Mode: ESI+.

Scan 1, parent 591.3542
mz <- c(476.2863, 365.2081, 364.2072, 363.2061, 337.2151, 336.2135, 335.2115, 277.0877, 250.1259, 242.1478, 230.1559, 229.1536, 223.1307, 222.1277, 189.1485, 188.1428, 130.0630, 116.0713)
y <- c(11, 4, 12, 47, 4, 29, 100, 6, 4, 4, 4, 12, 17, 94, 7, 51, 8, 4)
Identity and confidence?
Tentative composition C34H47N4O5+. Estimated probability 0.63. It comes off at 380 s.
Peak formulas, by exact mass: 188.1428 C13H18N+; 222.1277 C16H16N+; 229.1536 C11H21N2O3+; 335.2115 C22H27N2O+; 363.2061 C23H27N2O2+

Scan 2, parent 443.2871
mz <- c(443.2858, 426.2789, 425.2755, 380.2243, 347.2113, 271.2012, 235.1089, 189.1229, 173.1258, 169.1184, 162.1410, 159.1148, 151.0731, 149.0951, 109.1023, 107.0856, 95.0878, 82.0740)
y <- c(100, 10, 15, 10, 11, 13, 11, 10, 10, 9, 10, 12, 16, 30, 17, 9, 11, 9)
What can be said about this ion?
Mass differences fit H2O to 425.2755. Low-mass fragments fit 107.0856 C8H11+. It comes off at 385 s.

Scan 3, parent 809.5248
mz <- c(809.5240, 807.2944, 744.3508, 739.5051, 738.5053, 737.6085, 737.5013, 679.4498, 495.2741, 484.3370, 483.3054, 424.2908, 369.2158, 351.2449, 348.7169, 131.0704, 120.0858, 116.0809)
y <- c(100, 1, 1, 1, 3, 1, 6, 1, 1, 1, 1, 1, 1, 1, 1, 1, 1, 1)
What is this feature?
Low-mass fragments fit 131.0704 C6H11O3+, 116.0809 C4H10N3O+. It comes off at 391 s.

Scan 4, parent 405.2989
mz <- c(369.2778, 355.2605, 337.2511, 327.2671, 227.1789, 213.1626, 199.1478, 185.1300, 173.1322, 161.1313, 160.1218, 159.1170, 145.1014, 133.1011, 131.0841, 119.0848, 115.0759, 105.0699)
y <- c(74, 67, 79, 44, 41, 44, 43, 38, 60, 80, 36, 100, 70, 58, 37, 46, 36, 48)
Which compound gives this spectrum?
[M+H]+ of C25H40O4; probably COC(=O)CCC(C)C1CCC2C3CC(=O)C4CC(O)CCC4(C)C3CCC12C or a near isomer. Class: Steroids and steroid derivatives. Estimated probability 0.81. It comes off at 392 s.
Chance of each structure for C25H40O4 [M+H]+: COC(=O)CCC(C)C1CCC2C3C(=O)CC4CC(O)CCC4(C)C3CCC12C, p=0.24; COC(=O)CCC(C)C1CCC2C3CC(=O)C4CC(O)CCC4(C)C3CCC12C, p=0.08; something else, p=0.68
Peak formulas, by exact mass: 105.0699 C8H9+; 115.0759 C6H11O2+; 119.0848 C9H11+; 133.1011 C10H13+; 145.1014 C11H13+; 159.1170 C12H15+; 173.1322 C13H17+; 199.1478 C15H19+; 213.1626 C16H21+ (loss of C9H20O4); 227.1789 C17H23+ (loss of C8H18O4); 327.2671 C23H35O+ (loss of C2H6O3); 337.2511 C24H33O+ (loss of CH8O3); 369.2778 C25H37O2+ (loss of 2 H2O)

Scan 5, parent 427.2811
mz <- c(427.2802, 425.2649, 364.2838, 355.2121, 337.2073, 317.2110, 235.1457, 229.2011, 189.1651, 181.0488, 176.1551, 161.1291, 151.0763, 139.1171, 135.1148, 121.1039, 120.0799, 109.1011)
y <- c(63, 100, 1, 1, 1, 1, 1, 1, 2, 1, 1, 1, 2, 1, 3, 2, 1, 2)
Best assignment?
Tentative composition C25H40NaO4+. May be an in-source fragment. It comes off at 405 s.

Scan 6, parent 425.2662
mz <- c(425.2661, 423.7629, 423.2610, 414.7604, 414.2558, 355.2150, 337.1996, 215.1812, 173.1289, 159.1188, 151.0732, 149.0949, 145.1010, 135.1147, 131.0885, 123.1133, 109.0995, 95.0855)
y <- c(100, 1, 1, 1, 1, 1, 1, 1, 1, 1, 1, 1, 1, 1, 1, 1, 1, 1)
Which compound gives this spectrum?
Tentative composition C25H38NaO4+. This scan alone may not settle the call. It comes off at 406 s.

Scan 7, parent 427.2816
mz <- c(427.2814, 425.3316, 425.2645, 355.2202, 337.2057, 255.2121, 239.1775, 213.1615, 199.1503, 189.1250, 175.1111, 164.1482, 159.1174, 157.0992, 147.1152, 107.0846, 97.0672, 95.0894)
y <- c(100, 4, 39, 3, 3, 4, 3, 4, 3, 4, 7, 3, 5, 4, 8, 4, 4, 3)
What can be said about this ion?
Tentative composition C25H40NaO4+. It comes off at 410 s.

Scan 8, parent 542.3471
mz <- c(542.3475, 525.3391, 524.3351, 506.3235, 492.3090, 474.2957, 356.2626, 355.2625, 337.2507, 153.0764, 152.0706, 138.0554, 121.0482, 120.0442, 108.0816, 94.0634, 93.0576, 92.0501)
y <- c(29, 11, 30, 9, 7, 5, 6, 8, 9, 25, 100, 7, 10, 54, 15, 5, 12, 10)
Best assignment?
Tentative composition C32H48NO6+. Estimated probability 0.75. It comes off at 413 s.
Chance of each structure for C32H47NO6 [M+H]+: CC(CCC(=O)Nc1ccc2c(c1)OCCO2)C1CCC2C3C(O)CC4CC(O)CCC4(C)C3CC(O)C12C, p=0.08; CC(=O)Nc1ccc(OC(=O)CCC(C)C2CCC3C4C(O)CC5CC(O)CCC5(C)C4CC(O)C23C)cc1, p=0.05; something else, p=0.87
Peak formulas, by exact mass: 92.0501 C6H6N+; 93.0576 C6H7N+•; 108.0816 C7H10N+; 120.0442 C7H6NO+; 138.0554 C7H8NO2+; 152.0706 C8H10NO2+; 337.2507 C24H33O+; 355.2625 C24H35O2+ (loss of C8H13NO4); 492.3090 C31H42NO4+ (loss of CH6O2); 506.3235 C32H44NO4+ (loss of 2 H2O); 524.3351 C32H46NO5+ (loss of H2O); 542.3475 C32H48NO6+ precursor

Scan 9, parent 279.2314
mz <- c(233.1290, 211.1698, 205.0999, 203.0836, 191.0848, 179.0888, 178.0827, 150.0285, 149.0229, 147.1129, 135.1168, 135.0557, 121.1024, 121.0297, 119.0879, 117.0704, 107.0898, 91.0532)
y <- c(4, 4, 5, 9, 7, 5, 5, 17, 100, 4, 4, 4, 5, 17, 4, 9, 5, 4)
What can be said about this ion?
Tentative composition C18H31O2+. This scan alone may not settle the call. Much of the strong signal is not assigned to this ion. It comes off at 424 s.

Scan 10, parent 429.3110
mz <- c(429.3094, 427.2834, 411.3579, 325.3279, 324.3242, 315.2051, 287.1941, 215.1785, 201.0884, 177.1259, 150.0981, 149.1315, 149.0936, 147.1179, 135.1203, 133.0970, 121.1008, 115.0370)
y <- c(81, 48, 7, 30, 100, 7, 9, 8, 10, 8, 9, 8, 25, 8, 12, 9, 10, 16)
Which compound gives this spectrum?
Low-mass fragments fit 149.1315 C11H17+, 133.0970 C5H13N2O2+, 121.1008 C9H13+. It comes off at 426 s.

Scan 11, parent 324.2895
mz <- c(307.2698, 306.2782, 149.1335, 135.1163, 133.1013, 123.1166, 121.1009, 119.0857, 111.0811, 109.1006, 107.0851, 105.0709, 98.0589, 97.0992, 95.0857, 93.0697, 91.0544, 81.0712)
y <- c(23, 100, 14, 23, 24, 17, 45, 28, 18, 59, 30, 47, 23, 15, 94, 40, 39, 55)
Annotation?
C20H38NO2+; most likely C20H37NO2 as [M+H]+. No structure assigned. Estimated probability 0.95. It comes off at 432 s.
Peak formulas, by exact mass: 91.0544 C7H7+; 93.0697 C7H9+; 95.0857 C7H11+; 107.0851 C8H11+; 109.1006 C8H13+; 111.0811 C7H11O+; 119.0857 C9H11+; 121.1009 C9H13+; 123.1166 C9H15+; 133.1013 C10H13+ (loss of C10H25NO2); 135.1163 C10H15+ (loss of C10H23NO2); 306.2782 C20H36NO+ (loss of H2O)

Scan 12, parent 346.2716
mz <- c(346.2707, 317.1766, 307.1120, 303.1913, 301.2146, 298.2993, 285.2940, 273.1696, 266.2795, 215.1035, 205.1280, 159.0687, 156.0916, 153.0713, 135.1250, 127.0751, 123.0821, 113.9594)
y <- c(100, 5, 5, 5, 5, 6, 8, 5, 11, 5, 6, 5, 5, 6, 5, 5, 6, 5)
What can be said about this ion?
Tentative composition C20H37NNaO2+. This scan alone may not settle the call. It comes off at 432 s.

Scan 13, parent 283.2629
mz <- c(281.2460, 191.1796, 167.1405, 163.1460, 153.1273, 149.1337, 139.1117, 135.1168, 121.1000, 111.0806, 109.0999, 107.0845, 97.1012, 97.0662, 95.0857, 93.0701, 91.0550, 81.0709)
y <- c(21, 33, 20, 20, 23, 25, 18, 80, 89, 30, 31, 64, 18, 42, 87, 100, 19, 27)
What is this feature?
C18H35O2+; most likely C18H34O2 as [M+H]+. No structure assigned. Estimated probability 0.84. It comes off at 432 s.
Peak formulas, by exact mass: 91.0550 C7H7+ (loss of C11H28O2); 93.0701 C7H9+ (loss of C11H26O2); 95.0857 C7H11+ (loss of C11H24O2); 97.1012 C7H13+ (loss of C11H22O2); 107.0845 C8H11+ (loss of C10H24O2); 111.0806 C7H11O+ (loss of C11H24O); 135.1168 C10H15+ (loss of C8H20O2); 139.1117 C9H15O+ (loss of C9H20O); 153.1273 C10H17O+ (loss of C8H18O)

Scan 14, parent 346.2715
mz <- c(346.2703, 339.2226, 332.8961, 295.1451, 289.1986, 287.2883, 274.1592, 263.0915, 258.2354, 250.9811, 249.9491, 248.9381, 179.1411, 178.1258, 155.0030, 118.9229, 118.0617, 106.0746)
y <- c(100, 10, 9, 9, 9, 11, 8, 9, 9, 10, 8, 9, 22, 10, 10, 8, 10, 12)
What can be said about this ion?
Tentative composition C20H37NNaO2+. This scan alone may not settle the call. It comes off at 434 s.

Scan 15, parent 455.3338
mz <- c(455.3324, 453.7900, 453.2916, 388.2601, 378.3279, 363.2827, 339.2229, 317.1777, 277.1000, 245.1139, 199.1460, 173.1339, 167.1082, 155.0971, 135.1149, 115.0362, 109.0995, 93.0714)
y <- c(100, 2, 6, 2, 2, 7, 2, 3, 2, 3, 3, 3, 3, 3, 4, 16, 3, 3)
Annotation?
Tentative composition C24H48NaO6+. It comes off at 435 s.

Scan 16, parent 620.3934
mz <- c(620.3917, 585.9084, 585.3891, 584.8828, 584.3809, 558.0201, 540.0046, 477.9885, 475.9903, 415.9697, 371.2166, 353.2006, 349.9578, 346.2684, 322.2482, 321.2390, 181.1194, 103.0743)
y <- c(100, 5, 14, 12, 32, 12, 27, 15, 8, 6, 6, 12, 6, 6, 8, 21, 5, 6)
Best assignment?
Unassigned. It comes off at 444 s.

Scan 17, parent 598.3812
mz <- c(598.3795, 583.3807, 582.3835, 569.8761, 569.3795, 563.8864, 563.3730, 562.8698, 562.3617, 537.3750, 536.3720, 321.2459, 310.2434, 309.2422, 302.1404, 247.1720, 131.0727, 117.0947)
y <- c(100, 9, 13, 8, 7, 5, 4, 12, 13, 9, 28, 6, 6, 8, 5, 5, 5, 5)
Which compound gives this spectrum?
Mass differences fit 2 H2O to 562.3617. It comes off at 445 s.

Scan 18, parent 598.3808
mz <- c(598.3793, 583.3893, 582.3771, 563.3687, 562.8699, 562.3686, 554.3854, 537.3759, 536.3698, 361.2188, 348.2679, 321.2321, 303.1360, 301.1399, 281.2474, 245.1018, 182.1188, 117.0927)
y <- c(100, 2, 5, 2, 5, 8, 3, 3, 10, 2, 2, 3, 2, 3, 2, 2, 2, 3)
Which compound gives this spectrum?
No annotation. It comes off at 446 s.

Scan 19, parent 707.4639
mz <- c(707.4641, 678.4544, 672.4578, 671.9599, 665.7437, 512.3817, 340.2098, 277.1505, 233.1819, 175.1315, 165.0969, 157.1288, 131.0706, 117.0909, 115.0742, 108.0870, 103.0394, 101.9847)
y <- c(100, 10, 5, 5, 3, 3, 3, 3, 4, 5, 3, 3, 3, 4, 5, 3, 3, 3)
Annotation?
Low-mass fragments fit 131.0706 C6H11O3+, 103.0394 C4H7O3+. It comes off at 482 s.

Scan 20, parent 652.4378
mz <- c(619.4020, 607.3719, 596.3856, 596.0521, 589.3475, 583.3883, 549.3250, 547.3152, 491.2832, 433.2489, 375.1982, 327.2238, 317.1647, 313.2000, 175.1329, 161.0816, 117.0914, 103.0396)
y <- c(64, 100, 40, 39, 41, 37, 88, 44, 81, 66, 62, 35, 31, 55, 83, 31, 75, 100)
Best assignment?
Low-mass fragments fit 117.0914 C6H13O2+, 103.0396 C4H7O3+. It comes off at 490 s.

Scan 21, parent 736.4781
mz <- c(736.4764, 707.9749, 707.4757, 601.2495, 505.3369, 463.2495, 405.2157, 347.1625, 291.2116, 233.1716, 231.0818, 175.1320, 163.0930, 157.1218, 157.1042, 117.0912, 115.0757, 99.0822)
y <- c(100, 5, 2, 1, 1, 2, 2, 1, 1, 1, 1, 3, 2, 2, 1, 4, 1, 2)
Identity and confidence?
Low-mass fragments fit 117.0912 C6H13O2+, 115.0757 C6H11O2+. It comes off at 496 s.

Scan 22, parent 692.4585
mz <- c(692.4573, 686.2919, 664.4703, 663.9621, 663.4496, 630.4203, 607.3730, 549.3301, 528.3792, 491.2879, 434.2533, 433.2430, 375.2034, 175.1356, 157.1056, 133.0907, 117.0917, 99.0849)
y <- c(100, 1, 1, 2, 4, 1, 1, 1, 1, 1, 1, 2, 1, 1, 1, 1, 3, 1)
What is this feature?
Low-mass fragments fit 117.0917 C6H13O2+. It comes off at 501 s.

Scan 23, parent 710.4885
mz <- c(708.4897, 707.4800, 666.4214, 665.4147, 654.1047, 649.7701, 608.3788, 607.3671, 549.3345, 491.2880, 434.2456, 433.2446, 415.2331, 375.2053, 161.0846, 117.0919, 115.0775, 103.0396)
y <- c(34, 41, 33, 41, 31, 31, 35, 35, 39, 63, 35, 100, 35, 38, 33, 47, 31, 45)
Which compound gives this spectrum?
Low-mass fragments fit 117.0919 C6H13O2+, 103.0396 C4H7O3+. It comes off at 512 s.

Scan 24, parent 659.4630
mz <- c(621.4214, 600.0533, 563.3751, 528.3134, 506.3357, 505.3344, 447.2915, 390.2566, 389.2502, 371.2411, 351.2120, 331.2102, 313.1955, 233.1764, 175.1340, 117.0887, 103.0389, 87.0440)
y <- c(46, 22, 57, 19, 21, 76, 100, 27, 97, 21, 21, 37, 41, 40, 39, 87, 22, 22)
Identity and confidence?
Low-mass fragments fit 103.0389 C4H7O3+, 87.0440 C4H7O2+. It comes off at 525 s.

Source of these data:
Sample origin: Mus musculus
Acquired on: maXis
This injection: time: day of treatment: d2; treatment: GOS in drinking water; material: feces; treatment stage: Treatment; method: C18 reverse phase, positive ESI LC-MS/MS
